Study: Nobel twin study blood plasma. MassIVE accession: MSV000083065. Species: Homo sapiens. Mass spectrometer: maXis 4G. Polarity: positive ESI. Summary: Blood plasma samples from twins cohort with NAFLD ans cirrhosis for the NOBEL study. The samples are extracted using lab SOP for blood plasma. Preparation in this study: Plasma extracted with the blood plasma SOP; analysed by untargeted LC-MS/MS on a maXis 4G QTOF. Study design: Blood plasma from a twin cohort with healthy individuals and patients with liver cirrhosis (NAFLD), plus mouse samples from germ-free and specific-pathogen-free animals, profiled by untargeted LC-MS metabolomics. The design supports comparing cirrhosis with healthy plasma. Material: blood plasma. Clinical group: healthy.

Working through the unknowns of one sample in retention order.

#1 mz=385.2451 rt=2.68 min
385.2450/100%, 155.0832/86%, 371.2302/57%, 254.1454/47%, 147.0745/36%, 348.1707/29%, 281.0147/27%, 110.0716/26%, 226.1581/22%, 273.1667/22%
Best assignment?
Small ions: 110.0716 C5H8N3+. Often a marker: 110.0716 (histidine immonium); isomers are possible.

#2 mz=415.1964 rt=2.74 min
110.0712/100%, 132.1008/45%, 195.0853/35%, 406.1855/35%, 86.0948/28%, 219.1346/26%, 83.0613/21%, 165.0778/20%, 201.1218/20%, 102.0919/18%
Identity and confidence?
Small ions: 110.0712 C5H8N3+, 102.0919 C5H12NO+. Often a marker: 110.0712 (histidine immonium); isomers are possible.

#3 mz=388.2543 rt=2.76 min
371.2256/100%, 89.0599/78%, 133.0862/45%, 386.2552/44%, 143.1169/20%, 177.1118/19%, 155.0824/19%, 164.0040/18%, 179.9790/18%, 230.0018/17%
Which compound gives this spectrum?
Ion formula probably C16H38NO9+. Much of the strong signal is not assigned to this ion.

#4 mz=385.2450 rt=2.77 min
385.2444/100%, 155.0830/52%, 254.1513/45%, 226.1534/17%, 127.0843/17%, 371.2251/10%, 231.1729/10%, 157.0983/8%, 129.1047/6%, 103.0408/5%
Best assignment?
Ion formula probably C18H33N4O5+.

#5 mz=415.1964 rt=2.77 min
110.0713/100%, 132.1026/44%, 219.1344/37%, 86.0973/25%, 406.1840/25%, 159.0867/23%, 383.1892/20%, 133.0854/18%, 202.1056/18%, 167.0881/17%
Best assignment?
Small ions: 132.1026 C6H14NO2+, 110.0713 C5H8N3+. Often a marker: 110.0713 (histidine immonium); isomers are possible.

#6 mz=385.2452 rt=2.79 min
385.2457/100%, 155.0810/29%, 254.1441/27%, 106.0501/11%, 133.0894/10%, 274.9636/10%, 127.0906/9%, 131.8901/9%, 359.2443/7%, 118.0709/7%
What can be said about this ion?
Ion formula probably C18H33N4O5+.

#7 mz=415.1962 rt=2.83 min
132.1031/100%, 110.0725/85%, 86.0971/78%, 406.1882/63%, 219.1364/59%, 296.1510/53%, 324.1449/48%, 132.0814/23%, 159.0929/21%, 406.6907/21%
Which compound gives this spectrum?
Small ions: 132.0814 C9H10N+, 86.0971 C5H12N+. Often a marker: 86.0971 (leucine or isoleucine immonium); isomers are possible.

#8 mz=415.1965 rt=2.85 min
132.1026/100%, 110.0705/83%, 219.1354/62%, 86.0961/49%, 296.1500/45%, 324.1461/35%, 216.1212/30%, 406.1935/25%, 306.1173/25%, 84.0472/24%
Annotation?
Small ions: 132.1026 C6H14NO2+, 86.0961 C5H12N+. Often a marker: 86.0961 (leucine or isoleucine immonium); isomers are possible.

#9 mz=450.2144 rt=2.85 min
450.2133/100% C24H28N5O4+ precursor, 110.0716/67% C5H8N3+, 285.1357/36% C15H17N4O2+, 257.1324/22% C20H17+, 86.0974/20% C5H12N+, 129.1031/19% C6H13N2O+, 211.0640/18%, 145.0489/14% C6H9O4+, 212.1191/14% C13H14N3+, 225.0985/14% C9H13N4O3+
What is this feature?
Likely formula C24H27N5O4 ([M+H]+, ion C24H28N5O4+). A better scan would help confirm this. (p = 0.71).
Chance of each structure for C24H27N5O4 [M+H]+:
- NC(Cc1ccccc1)C(=O)NC(Cc1cnc[nH]1)C(=O)NC(Cc1ccccc1)C(=O)O 0.23
- NC(Cc1cnc[nH]1)C(=O)NC(Cc1ccccc1)C(=O)NC(Cc1ccccc1)C(=O)O 0.22
- none of these 0.55

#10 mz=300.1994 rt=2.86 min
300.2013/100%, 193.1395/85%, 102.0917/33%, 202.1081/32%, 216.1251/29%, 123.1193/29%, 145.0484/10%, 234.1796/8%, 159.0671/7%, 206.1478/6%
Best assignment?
Small ions: 102.0917 C5H12NO+.

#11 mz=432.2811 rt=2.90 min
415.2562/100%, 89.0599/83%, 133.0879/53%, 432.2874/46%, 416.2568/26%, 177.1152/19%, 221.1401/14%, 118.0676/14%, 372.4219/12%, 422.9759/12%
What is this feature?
Ion formula probably C18H42NO10+. This ion alone may not settle the call.

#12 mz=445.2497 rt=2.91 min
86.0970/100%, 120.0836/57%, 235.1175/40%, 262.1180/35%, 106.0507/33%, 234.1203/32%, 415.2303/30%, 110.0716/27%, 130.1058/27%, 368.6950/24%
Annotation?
Ion formula probably C28H33N2O3+. A better scan would help confirm this. Much of the strong signal is not assigned to this ion.

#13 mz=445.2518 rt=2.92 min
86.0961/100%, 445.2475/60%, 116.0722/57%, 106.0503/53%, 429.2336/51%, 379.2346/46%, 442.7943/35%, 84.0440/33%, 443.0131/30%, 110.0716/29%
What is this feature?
Small ions: 110.0716 C5H8N3+, 106.0503 C3H8NO3+, 86.0961 C5H12N+, 84.0440 C4H6NO+. Often a marker: 110.0716 (histidine immonium), 86.0961 (leucine or isoleucine immonium), 84.0440 (glutamate or glutamine fragment); isomers are possible.

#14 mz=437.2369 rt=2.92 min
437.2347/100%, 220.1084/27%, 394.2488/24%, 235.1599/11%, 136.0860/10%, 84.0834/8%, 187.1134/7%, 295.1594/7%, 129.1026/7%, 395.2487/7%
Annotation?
Small ions: 129.1026 C6H13N2O+.

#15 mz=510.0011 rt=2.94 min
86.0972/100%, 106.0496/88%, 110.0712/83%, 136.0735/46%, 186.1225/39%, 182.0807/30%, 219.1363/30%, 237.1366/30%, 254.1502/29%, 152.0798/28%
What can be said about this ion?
Small ions: 110.0712 C5H8N3+, 106.0496 C3H8NO3+, 86.0972 C5H12N+. Often a marker: 110.0712 (histidine immonium), 86.0972 (leucine or isoleucine immonium); isomers are possible.
